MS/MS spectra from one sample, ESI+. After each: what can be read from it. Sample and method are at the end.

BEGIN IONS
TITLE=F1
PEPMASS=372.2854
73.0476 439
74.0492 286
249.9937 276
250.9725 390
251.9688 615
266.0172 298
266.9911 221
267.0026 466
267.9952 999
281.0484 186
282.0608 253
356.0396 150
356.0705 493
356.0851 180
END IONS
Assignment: Tentative composition C19H38N3O4+. Much of the strong signal is not assigned to this ion. Retention 17.6 min.

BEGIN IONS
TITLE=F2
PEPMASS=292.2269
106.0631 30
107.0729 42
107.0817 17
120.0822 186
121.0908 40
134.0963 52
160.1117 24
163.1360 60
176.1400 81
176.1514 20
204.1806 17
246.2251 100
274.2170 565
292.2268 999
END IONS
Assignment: Neutral losses: H2O to 274.2170. Small ions: 134.0963 C9H12N+. Retention 17.6 min.

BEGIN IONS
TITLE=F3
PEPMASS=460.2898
84.0445 314 C4H6NO+
95.0826 111
130.0508 993 C5H8NO3+
135.1191 132
148.0605 555 C5H10NO4+
161.1370 179
195.1349 246
277.2185 999 C18H29O2+
295.2220 643
354.1142 85
396.2655 90
424.2766 336
442.2666 248
442.2830 792 C23H40NO7+ (loss of H2O)
END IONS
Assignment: Ion C23H42NO8+, likely [M+H]+ of C23H41NO8; structure open. Likely class: Carboxylic acids and derivatives. Retention 18.0 min.
Possible structures for C23H41NO8 [M+H]+ (probability): 0.13 O=C(O)CCCCCCCC(O)CCCCCCCCC(=O)NC(CCC(=O)O)C(=O)O (in silico); 0.03 CCCCCCCCC1OOC(CCCCCCCC(=O)NC(CCC(=O)O)C(=O)O)O1 (in silico); 0.84 not listed

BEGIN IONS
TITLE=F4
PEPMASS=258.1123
87.0398 98
91.0549 385 C7H7+
115.0562 769
116.0654 91
117.0708 999 C9H9+
127.0534 95 C10H7+
144.0774 118
145.0694 154
156.0806 79 C11H10N+
156.8905 246
172.0757 588 C11H10NO+ (loss of C4H6O2)
173.0526 184
184.1096 114
212.0733 318
END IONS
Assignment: Tentative composition C15H16NO3+. The call may need more than this one scan. Retention 18.0 min.
Possible structures for C15H15NO3 [M+H]+ (probability): 0.07 n-(2-hydroxybenzoyl) tyramine, O=C(NCCc1ccc(O)cc1)c1ccccc1O; 0.06 4-hydroxy-N-[2-(4-hydroxyphenyl)ethyl]benzamide, O=C(NCCc1ccc(O)cc1)c1ccc(O)cc1; 0.87 not listed

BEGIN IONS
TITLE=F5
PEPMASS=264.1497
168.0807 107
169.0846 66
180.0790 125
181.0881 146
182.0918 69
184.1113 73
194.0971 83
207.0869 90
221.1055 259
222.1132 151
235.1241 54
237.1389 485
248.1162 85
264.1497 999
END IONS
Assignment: Neutral losses: HCN to 237.1389. Retention 18.0 min.

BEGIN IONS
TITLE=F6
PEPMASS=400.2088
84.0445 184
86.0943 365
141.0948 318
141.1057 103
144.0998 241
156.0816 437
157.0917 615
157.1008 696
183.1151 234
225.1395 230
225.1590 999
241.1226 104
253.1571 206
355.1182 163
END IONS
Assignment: Small ions: 157.1008 C12H13+, 156.0816 C11H10N+, 84.0445 C4H6NO+. Retention 18.1 min.

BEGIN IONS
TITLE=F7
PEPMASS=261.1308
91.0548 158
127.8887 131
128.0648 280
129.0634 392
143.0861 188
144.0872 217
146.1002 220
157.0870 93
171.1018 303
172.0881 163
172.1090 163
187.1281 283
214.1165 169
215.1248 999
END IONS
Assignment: Neutral losses: CH2O2 to 215.1248. Small ions: 143.0861 C11H11+, 91.0548 C7H7+. Retention 18.5 min.

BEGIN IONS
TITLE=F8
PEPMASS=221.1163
56.9665 119
67.0570 430
77.0377 551 C6H5+
84.9596 242
91.0536 275 C7H7+
105.0706 430 C8H9+
115.0581 113
119.0837 172
128.0573 178
135.0413 640
145.0652 190 C10H9O+ (loss of C3H8O2)
161.0589 999 C10H9O2+ (loss of C3H8O)
193.1642 219
221.1194 156 C13H17O3+ precursor
END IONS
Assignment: Tentative composition C13H17O3+. Retention 18.5 min.

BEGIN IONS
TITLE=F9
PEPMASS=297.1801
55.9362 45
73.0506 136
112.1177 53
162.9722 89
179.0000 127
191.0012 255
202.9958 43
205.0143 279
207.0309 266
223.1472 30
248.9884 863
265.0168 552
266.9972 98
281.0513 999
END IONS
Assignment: Likely siloxane background ion. Retention 18.6 min.

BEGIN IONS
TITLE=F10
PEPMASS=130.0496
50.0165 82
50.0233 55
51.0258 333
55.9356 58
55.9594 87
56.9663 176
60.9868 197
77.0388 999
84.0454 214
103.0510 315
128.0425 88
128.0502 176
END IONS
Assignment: Ion formula C5H8NO3+; adduct and structure open. Much of the strong signal is not assigned to this ion. Retention 18.7 min.

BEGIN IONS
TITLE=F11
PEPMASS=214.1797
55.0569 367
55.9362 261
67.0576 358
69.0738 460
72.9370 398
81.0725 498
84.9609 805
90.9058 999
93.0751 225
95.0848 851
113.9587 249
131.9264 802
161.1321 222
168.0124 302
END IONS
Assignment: Ion formula C12H24NO2+; adduct and structure open. Much of the strong signal is not assigned to this ion. Retention 18.9 min.

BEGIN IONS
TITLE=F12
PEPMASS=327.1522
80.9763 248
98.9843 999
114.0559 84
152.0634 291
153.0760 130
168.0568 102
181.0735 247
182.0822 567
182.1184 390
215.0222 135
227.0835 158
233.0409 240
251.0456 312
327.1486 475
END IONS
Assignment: Ion formula C18H20N3O3+; adduct and structure open. What was isolated is the M+1 isotope of that ion. Retention 19.0 min.

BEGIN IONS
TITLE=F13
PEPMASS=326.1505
127.0555 27
154.0659 306 C11H8N+
180.0693 28
181.0743 999 C9H11NO3+•
199.0838 47
208.0826 10
209.0717 285 C13H9N2O+
227.0819 78 C13H11N2O2+ (loss of C5H9NO)
280.1422 47
326.1528 107 C18H20N3O3+ precursor
END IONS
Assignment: [M+H]+ of C18H19N3O3; best candidate, uncertain: Cc1nc(C(=O)NC(C(=O)O)C(C)C)cc2c1[nH]c1ccccc12. Retention 19.0 min.
Possible structures for C18H19N3O3 [M+H]+ (probability): 0.65 Cc1nc(C(=O)NC(C(=O)O)C(C)C)cc2c1[nH]c1ccccc12; 0.35 not listed

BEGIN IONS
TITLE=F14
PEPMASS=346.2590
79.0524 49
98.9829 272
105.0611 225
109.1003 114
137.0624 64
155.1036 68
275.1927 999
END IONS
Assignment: Tentative composition C18H36NO5+. A better scan would help confirm this. Much of the strong signal is not assigned to this ion. Retention 19.0 min.

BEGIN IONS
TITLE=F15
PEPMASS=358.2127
115.0361 28
143.0761 94
144.0780 999
154.0681 130
158.1103 66
171.0896 205
171.1033 136 C12H13N+•
182.0578 106
215.1335 153
341.0924 289
341.1934 145
END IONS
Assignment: Ion C20H28N3O3+, likely [M+H]+ of C20H27N3O3; structure open. Likely class: Carboxylic acids and derivatives. Retention 19.0 min.

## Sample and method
Source given for the study: vinegar
Instrument: Agilent 5977B,  TripleTOF5600
This injection: material: commercial vinegar
Project: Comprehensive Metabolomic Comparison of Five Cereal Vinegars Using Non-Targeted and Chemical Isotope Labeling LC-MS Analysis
Tags: GC-MS, LC-MS
